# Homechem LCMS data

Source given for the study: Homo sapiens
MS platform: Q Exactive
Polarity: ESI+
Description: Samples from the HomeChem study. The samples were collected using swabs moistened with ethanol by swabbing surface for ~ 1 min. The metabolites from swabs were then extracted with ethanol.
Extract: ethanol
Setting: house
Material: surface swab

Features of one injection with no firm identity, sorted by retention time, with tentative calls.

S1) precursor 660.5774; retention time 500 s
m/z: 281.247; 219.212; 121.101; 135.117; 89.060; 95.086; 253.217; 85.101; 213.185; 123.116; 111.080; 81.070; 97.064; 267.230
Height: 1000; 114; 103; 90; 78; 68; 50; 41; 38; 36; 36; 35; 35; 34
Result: Ion formula probably C38H78NO7+. This spectrum alone may not be enough to confirm it.
Assigned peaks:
- 281.247 C18H33O2+
- 219.212 C16H27+
- 135.117 C10H15+
- 121.101 C9H13+
- 95.086 C7H11+
- 85.101 C6H13+

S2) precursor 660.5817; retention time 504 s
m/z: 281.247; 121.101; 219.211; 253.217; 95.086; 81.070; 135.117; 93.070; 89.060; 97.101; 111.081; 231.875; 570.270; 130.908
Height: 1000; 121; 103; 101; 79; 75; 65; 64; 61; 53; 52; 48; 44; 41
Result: By mass alone: 135.117 C10H15+, 121.101 C9H13+, 111.081 C7H11O+, 97.101 C7H13+, 95.086 C7H11+, 93.070 C7H9+, 89.060 C4H9O2+, 81.070 C6H9+.

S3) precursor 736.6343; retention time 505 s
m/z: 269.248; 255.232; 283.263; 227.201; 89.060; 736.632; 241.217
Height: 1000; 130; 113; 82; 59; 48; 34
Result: Ion formula probably C41H86NO9+.
Assigned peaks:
- 736.632 C41H86NO9+ precursor
- 283.263 C18H35O2+
- 269.248 C17H33O2+
- 255.232 C16H31O2+
- 227.201 C14H27O2+
Structure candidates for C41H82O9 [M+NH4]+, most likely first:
- CCCCCCCCCCCCCOCCOCCOCCOCCOCCOCCOCCOC(=O)CCCCCCCCCCCCC (in silico): 0.16
- none of these: 0.84

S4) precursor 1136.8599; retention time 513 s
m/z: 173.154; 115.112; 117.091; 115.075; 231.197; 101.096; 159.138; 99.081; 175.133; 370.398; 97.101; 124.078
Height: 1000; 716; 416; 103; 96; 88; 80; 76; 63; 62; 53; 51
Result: By mass alone: 173.154 C10H21O2+, 159.138 C9H19O2+, 117.091 C6H13O2+, 115.112 C7H15O+, 115.075 C6H11O2+, 101.096 C6H13O+, 99.081 C6H11O+, 97.101 C7H13+.

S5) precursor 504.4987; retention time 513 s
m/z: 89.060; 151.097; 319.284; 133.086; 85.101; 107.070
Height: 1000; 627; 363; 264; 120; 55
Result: C30H66NO4+; most likely C30H62O4 as [M+NH4]+. No structure assigned. Class: Organooxygen compounds.
Assigned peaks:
- 319.284 C18H39O4+
- 151.097 C6H15O4+
- 107.070 C4H11O3+
- 85.101 C6H13+
Structure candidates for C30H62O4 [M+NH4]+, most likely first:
- 2-[2-(2-tetracosoxyethoxy)ethoxy]ethanol, CCCCCCCCCCCCCCCCCCCCCCCCOCCOCCOCCO: 0.45
- 1-[2-[2-(2-dodecoxyethoxy)ethoxy]ethoxy]dodecane, CCCCCCCCCCCCOCCOCCOCCOCCCCCCCCCCCC: 0.17
- none of these: 0.38

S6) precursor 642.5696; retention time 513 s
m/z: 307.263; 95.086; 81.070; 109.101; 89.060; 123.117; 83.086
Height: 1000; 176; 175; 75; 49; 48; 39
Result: By mass alone: 109.101 C8H13+, 95.086 C7H11+, 81.070 C6H9+.

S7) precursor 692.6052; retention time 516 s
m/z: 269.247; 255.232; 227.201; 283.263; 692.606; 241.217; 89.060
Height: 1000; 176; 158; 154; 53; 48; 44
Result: Formula candidates: C39H82NO8+, score 0.73. Assuming C39H82NO8+: main product ions: 283.263 C18H35O2+, 269.247 C17H33O2+, 255.232 C16H31O2+, 241.217 C15H29O2+, 227.201 C14H27O2+.

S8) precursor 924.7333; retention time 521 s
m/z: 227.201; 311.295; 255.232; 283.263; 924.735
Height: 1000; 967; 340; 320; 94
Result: Tentatively CCCCCCCCCCCCCCCCCC(=O)OCCOCCOCCOCCOCCOCCOCCOCCOCCOCCOC(=O)CCCCCCCCCCC or a related isomer (C50H98O13, [M+NH4]+).
Assigned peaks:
- 924.735 C50H102NO13+ precursor
- 311.295 C20H39O2+
- 283.263 C18H35O2+
- 255.232 C16H31O2+
- 227.201 C14H27O2+
Structure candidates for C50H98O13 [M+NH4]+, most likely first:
- CCCCCCCCCCCCCCCCCC(=O)OCCOCCOCCOCCOCCOCCOCCOCCOCCOCCOC(=O)CCCCCCCCCCC: 0.65
- none of these: 0.35

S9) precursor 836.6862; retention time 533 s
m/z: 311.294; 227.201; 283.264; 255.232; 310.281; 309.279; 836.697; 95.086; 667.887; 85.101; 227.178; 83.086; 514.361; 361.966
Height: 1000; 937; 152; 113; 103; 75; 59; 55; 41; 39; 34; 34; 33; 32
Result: Ion formula probably C46H94NO11+.
Assigned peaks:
- 311.294 C20H39O2+
- 309.279 C20H37O2+
- 283.264 C18H35O2+
- 255.232 C16H31O2+
- 227.201 C14H27O2+
- 95.086 C7H11+
Structure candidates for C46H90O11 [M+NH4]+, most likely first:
- CCCCCCCCCCCCCCCCCC(=O)OCCOCCOCCOCCOCCOCCOCCOCCOC(=O)CCCCCCCCCCC: 0.51
- none of these: 0.49

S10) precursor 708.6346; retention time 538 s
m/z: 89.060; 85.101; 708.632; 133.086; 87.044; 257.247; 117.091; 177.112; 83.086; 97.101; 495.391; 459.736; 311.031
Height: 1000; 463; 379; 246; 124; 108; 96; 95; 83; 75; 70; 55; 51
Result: By mass alone: 133.086 C6H13O3+, 117.091 C6H13O2+, 97.101 C7H13+, 89.060 C4H9O2+, 87.044 C4H7O2+, 85.101 C6H13+, 83.086 C6H11+. Often a marker: 133.086 (polyethylene glycol unit), 89.060 (polyethylene glycol unit); isomers are possible.

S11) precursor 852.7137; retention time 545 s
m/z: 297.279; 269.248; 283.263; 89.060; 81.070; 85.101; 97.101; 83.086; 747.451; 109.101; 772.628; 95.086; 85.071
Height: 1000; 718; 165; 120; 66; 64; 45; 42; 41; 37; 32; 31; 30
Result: Ion formula probably C47H98NO11+. A better scan would help confirm this.
Assigned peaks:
- 297.279 C19H37O2+
- 283.263 C18H35O2+
- 269.248 C17H33O2+
- 97.101 C7H13+
- 85.101 C6H13+
- 83.086 C6H11+
- 81.070 C6H9+
Structure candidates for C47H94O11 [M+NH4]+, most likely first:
- CCCCCCCCCCCCCCCC(=O)OCCOCCOCCOCCOCCOCCOCCOCCOCCOCCCCCCCCCCCCC: 0.26
- none of these: 0.74

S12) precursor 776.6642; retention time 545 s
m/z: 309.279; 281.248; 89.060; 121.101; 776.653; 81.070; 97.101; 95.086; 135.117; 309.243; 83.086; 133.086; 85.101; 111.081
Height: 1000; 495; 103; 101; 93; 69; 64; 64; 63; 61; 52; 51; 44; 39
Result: By mass alone: 135.117 C10H15+, 133.086 C6H13O3+, 121.101 C9H13+, 97.101 C7H13+, 95.086 C7H11+, 89.060 C4H9O2+, 83.086 C6H11+, 81.070 C6H9+.

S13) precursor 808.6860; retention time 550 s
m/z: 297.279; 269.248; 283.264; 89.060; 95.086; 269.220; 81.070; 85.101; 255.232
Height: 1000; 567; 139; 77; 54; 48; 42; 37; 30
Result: By mass alone: 95.086 C7H11+, 89.060 C4H9O2+.

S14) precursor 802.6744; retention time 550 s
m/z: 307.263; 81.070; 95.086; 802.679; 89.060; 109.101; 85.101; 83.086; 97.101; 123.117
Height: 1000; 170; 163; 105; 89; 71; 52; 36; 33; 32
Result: By mass alone: 109.101 C8H13+, 95.086 C7H11+, 89.060 C4H9O2+, 85.101 C6H13+, 81.070 C6H9+.

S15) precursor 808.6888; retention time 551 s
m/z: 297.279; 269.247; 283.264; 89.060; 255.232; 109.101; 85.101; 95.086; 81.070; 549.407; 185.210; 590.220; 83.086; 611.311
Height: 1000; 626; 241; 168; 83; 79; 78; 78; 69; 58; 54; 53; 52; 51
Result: By mass alone: 109.101 C8H13+, 95.086 C7H11+, 89.060 C4H9O2+, 85.101 C6H13+, 83.086 C6H11+, 81.070 C6H9+. Often a marker: 89.060 (polyethylene glycol unit); isomers are possible.
